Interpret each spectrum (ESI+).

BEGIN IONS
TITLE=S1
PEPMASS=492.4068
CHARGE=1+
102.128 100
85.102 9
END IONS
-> Tentative composition C30H54NO4+. Estimated probability 0.81. Eluted at 7.2 min. CE 30.
Annotated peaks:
m/z 85.102 C6H13+

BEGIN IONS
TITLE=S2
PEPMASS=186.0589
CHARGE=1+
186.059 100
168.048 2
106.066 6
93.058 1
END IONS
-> Tentative composition C8H12NO2S+. This spectrum alone may not be enough to confirm it. Estimated probability 0.82. Eluted at 7.3 min. CE 30.
Annotated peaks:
m/z 93.058 C6H7N+•
m/z 106.066 C7H8N+
m/z 168.048 C8H10NOS+
m/z 186.059 precursor

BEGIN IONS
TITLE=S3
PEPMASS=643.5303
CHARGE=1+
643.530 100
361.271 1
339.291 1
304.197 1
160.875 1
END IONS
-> Tentative composition C39H72NaO5+. Eluted at 7.2 min. CE 30.

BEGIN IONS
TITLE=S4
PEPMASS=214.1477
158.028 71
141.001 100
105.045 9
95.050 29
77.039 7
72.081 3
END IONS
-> No annotation. The spectrum may be mixed. Eluted at 7.2 min. CE 30.

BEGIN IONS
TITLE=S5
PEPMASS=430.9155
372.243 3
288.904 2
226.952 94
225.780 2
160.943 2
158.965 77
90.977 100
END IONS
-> Reads as salt cluster ion (C6H6O12Na7+). Estimated probability 0.84. Eluted at 7.3 min. CE 30.

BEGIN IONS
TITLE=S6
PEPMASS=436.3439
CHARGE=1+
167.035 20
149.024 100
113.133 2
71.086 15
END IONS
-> Likely formula C26H42O4 ([M+NH4]+, ion C26H46NO4+). Class: Benzene and substituted derivatives. Estimated probability 0.93. Eluted at 7.2 min. CE 30.
Annotated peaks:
m/z 71.086 C5H11+
m/z 149.024 C8H5O3+
m/z 167.035 C8H7O4+
Structure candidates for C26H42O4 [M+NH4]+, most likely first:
Dinonyl phthalate, CCCCCCCCCOC(=O)c1ccccc1C(=O)OCCCCCCCCC (11%)
Octyl decyl phthalate, CCCCCCCCCCOC(=O)c1ccccc1C(=O)OCCCCCCCC (5%)
1-O-heptyl 2-O-undecyl benzene-1,2-dicarboxylate, CCCCCCCCCCCOC(=O)c1ccccc1C(=O)OCCCCCCC (4%)
bis(2-ethylheptyl) benzene-1,2-dicarboxylate, CCCCCC(CC)COC(=O)c1ccccc1C(=O)OCC(CC)CCCCC (3%)
other (77%)

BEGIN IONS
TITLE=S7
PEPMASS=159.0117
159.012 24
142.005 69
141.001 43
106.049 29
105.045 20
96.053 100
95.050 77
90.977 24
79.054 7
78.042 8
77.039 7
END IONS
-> Ion formula C6H7O3S+; adduct and structure open. Much of the strong signal is not assigned to this ion. The spectrum may be mixed. Eluted at 7.3 min. CE 30.

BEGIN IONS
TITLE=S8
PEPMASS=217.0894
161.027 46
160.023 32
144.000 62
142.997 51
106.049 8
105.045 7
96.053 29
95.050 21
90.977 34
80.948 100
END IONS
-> Losses from the precursor: C4H8 to 161.027. Low-mass fragments fit 95.050 C6H7O+. The spectrum may be mixed. Eluted at 7.2 min. CE 30.

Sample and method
Organism or sample type: Homo sapiens
Mass spectrometer: Thermo Q Exactive Plus Orbitrap
Sample metadata: method: CSH, positive mode; material: jejunum lumen supernatant; time: time point 14; factor: Time point 14
Data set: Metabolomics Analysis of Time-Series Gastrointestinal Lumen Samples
